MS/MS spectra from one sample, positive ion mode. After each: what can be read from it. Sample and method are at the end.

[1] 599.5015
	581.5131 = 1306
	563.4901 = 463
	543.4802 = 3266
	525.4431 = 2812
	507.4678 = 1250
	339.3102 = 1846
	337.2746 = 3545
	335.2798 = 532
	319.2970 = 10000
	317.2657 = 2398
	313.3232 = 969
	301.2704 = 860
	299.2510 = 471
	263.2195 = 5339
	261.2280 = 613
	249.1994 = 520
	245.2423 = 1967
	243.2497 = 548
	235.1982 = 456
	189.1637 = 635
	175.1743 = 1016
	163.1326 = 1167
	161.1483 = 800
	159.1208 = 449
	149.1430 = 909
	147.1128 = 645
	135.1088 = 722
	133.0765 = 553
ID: Best ion formula, uncertain: C39H67O4+. A better scan would help confirm this. RT = 26.9 min

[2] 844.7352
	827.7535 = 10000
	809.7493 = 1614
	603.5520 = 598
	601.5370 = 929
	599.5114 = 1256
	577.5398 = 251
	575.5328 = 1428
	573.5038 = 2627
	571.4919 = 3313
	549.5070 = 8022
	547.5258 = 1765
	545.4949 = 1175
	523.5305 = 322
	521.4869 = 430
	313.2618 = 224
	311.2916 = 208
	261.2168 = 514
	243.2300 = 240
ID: Main product ions: 603.5520 C36H75O6+, 601.5370 C36H73O6+, 571.4919 C34H67O6+. Best ion formula, uncertain: C53H98NO6+. RT = 27.0 min

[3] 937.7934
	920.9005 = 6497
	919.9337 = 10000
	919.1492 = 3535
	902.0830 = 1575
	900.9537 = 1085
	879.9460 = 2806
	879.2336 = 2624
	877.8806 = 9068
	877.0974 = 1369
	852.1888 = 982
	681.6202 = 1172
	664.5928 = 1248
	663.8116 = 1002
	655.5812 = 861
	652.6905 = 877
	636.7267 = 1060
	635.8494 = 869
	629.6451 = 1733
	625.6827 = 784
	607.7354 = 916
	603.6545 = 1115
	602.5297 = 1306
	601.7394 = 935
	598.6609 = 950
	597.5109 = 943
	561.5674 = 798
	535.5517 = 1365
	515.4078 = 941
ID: Best ion formula, uncertain: C59H105N2O6+. This ion alone may not settle the call. RT = 27.1 min

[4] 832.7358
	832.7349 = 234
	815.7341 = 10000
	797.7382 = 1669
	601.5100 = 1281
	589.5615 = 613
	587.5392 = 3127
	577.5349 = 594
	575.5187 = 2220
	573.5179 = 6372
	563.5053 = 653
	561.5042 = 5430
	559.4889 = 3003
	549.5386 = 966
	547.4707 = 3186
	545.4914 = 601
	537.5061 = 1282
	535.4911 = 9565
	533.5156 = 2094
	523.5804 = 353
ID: Best ion formula, uncertain: C52H98NO6+. A better scan would help confirm this. RT = 27.1 min

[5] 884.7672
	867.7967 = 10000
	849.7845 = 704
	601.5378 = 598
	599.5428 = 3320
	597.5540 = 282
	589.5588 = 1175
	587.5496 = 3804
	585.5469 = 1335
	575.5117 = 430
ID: Best ion formula, uncertain: C56H102NO6+. Some main peaks are unassigned, so the spectrum may be mixed. RT = 27.2 min

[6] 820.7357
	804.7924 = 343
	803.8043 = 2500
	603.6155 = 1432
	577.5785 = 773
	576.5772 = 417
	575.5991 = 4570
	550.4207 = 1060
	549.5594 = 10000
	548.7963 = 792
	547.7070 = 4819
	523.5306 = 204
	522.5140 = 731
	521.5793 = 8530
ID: The ion is C51H98NO6+. A better scan would help confirm this. RT = 27.2 min

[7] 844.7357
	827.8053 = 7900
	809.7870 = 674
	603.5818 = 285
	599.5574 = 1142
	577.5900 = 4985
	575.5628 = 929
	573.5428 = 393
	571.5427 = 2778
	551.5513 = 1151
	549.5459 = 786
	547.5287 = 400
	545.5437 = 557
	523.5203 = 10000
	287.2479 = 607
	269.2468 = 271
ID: Best ion formula, uncertain: C53H98NO6+. RT = 27.2 min

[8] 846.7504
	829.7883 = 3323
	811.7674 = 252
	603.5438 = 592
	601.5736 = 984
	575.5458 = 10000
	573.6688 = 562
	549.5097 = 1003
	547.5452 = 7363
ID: Best ion formula, uncertain: C53H100NO6+. A better scan would help confirm this. RT = 27.2 min

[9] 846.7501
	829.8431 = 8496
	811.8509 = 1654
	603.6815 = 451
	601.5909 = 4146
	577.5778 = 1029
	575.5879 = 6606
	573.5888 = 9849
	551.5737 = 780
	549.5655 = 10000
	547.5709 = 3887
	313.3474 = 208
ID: Best ion formula, uncertain: C53H100NO6+. A better scan would help confirm this. RT = 27.4 min

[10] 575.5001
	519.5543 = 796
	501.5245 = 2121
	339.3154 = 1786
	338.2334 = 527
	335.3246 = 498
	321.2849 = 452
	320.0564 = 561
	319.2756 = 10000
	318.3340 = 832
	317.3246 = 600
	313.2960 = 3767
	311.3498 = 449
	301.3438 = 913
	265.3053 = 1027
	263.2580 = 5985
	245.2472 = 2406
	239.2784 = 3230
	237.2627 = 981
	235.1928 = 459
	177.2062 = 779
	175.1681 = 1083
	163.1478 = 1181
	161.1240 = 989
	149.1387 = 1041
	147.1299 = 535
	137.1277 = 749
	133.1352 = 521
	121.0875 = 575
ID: The ion is C37H67O4+. A better scan would help confirm this. RT = 27.4 min

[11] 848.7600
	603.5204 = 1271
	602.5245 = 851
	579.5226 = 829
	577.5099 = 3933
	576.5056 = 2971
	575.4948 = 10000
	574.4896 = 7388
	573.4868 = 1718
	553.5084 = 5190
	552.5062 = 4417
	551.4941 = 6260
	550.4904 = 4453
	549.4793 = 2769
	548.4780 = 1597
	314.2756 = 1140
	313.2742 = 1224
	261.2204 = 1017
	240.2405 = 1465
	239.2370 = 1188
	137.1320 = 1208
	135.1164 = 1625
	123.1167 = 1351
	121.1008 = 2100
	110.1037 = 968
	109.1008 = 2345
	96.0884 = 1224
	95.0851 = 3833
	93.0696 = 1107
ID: The ion is C53H100NO6+. What was isolated is the M+2 isotope of that ion. RT = 27.5 min

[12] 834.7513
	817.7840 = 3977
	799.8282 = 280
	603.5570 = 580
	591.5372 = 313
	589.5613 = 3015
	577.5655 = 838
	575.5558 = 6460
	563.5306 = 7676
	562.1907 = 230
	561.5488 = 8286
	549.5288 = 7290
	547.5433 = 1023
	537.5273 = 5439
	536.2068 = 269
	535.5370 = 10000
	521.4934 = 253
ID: Best ion formula, uncertain: C52H100NO6+. A better scan would help confirm this. RT = 27.5 min

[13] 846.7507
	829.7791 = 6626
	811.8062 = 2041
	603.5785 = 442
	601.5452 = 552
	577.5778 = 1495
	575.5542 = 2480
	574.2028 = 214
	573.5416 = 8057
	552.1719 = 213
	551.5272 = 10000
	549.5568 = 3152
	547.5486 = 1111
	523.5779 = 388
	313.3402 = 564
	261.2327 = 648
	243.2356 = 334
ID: Main product ions: 573.5416 C35H73O5+, 549.5568 C37H73O2+. Best ion formula, uncertain: C53H100NO6+. Confidence 0.77. RT = 27.5 min

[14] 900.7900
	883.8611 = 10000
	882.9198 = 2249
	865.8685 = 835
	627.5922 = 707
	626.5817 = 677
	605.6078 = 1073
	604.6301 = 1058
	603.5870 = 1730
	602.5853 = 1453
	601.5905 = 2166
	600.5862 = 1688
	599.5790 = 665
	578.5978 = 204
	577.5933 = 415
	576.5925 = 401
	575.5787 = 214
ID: Best ion formula, uncertain: C57H104NO6+. What was isolated is the M+2 isotope of that ion. RT = 27.5 min

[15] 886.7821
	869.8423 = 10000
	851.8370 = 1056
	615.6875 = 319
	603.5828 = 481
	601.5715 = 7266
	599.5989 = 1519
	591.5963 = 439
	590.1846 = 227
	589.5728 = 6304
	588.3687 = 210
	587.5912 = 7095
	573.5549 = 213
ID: Best ion formula, uncertain: C56H104NO6+. A better scan would help confirm this. Some main peaks are unassigned, so the spectrum may be mixed. RT = 27.6 min

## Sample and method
Instrument: LTQ Velos ETD
Run type: pooled QC
Method: LC-MS/MS lipidomics, positive mode
Data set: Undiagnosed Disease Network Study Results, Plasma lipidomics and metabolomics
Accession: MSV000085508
